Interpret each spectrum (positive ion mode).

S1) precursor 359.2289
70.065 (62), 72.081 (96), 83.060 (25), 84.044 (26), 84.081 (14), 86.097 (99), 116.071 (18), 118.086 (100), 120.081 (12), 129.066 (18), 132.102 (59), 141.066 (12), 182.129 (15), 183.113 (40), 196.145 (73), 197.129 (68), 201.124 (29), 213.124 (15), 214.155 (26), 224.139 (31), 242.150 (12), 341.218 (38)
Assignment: Neutral losses: H2O to 341.218. Fragment formulas: 118.086 C5H12NO2+, 86.097 C5H12N+. [M+H]+ of C16H30N4O5; a weak lead is Gln-Val-Leu, CC(C)CC(NC(=O)C(NC(=O)C(N)CCC(N)=O)C(C)C)C(=O)O or something close to it. Estimated probability 0.51. RT = 2.0 min.
Candidates for C16H30N4O5 [M+H]+, with the chance of each: Gln-Val-Leu, CC(C)CC(NC(=O)C(NC(=O)C(N)CCC(N)=O)C(C)C)C(=O)O (0.33); Gln-Val-Ile, CCC(C)C(NC(=O)C(NC(=O)C(N)CCC(N)=O)C(C)C)C(=O)O (0.12); none of these (0.55)

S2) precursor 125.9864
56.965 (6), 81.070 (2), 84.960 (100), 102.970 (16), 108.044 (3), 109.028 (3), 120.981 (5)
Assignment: Likely calcium adduct ion: CaC3H4NO2+. Estimated probability 0.65. RT = 2.1 min

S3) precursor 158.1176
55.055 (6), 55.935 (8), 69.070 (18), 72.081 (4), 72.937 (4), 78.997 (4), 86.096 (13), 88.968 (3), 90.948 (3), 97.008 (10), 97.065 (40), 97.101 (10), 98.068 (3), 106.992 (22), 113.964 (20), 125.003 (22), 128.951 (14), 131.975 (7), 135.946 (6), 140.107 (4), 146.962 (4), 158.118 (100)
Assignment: Neutral losses: H2O to 140.107. Peaks explained: 140.107 C8H14NO+, 97.101 C7H13+, 97.065 C6H9O+, 86.096 C5H12N+, 69.070 C5H9+, 55.055 C4H7+. C8H16NO2+; most likely C8H15NO2 as [M+H]+. No structure assigned. RT = 2.1 min

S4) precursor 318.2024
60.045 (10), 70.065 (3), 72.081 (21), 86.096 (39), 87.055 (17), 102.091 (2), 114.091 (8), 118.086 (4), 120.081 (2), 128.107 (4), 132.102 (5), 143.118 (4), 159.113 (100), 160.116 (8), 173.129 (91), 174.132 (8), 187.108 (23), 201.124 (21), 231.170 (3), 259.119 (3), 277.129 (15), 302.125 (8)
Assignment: Main product ions: 187.108 C8H15N2O3+, 173.129 C8H17N2O2+, 159.113 C7H15N2O2+, 86.096 C5H12N+. [M+H]+ of C14H27N3O5; a weak lead is Ser-Val-Leu, CC(C)CC(NC(=O)C(NC(=O)C(N)CO)C(C)C)C(=O)O or something close to it. Likely class: Carboxylic acids and derivatives. Estimated probability 0.52. RT = 2.1 min.
Candidates for C14H27N3O5 [M+H]+, with the chance of each: Ser-Val-Ile, CCC(C)C(NC(=O)C(NC(=O)C(N)CO)C(C)C)C(=O)O (0.20); Ser-Val-Leu, CC(C)CC(NC(=O)C(NC(=O)C(N)CO)C(C)C)C(=O)O (0.15); Ser-Leu-Val, CC(C)CC(NC(=O)C(N)CO)C(=O)NC(C(=O)O)C(C)C (0.07); none of these (0.58)

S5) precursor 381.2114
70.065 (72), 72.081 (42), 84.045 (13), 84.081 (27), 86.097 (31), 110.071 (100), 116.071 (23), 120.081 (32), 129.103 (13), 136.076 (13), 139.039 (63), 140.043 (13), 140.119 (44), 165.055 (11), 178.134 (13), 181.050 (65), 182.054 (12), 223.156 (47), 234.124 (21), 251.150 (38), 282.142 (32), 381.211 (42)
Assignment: C16H30N4NaO5+; most likely C16H30N4O5 as [M+Na]+. No structure assigned. A better scan would help confirm this. Estimated probability 0.73. RT = 2.1 min.
Candidates for C16H30N4O5 [M+Na]+, with the chance of each: Ile-Gln-Val, CCC(C)C(N)C(=O)NC(CCC(N)=O)C(=O)NC(C(=O)O)C(C)C (0.11); none of these (0.89)

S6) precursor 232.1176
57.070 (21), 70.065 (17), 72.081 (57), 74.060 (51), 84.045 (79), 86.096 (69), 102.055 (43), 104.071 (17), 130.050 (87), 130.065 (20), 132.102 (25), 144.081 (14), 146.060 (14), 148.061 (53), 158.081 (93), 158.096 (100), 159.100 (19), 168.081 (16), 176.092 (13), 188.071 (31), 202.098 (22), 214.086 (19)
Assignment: Neutral losses: C6H10O5 to 70.065. Fragment formulas: 158.081 C7H12NO3+, 130.050 C5H8NO3+, 84.045 C4H6NO+. C10H18NO5+; most likely C10H17NO5 as [M+H]+. No structure assigned. Likely class: Carboxylic acids and derivatives. Estimated probability 0.99. RT = 2.0 min.
Candidates for C10H17NO5 [M+H]+, with the chance of each: CC(C)CC(=O)NC(CCC(=O)O)C(=O)O (0.20); Glu-C5:0, CCCCC(=O)NC(CCC(=O)O)C(=O)O (in silico) (0.08); 2-(2-methylbutanoylamino)pentanedioic acid, CCC(C)C(=O)NC(CCC(=O)O)C(=O)O (0.04); none of these (0.68)

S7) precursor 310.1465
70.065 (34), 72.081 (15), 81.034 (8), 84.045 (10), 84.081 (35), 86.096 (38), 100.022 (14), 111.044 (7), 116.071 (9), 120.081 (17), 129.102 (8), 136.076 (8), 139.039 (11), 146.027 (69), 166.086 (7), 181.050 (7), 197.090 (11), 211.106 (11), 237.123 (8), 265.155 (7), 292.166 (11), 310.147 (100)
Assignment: Low-mass fragments fit 120.081 C8H10N+, 86.096 C5H12N+, 84.081 C5H10N+, 72.081 C4H10N+, 70.065 C4H8N+. Often a marker: 120.081 (phenylalanine immonium), 86.096 (leucine or isoleucine immonium), 84.081 (lysine or pipecolate immonium); isomers are possible. Formula candidates: C16H24NO3S+ 0.28. RT = 2.1 min

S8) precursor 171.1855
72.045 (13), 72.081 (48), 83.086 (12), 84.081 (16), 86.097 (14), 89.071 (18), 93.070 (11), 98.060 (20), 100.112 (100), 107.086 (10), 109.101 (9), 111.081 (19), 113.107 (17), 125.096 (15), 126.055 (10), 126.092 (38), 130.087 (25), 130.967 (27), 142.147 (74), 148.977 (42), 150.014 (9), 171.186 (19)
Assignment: Assigned ions: 100.112 C6H14N+, 72.081 C4H10N+. C10H23N2+; most likely C10H22N2 as [M+H]+. No structure assigned. Estimated probability 0.82. RT = 2.0 min
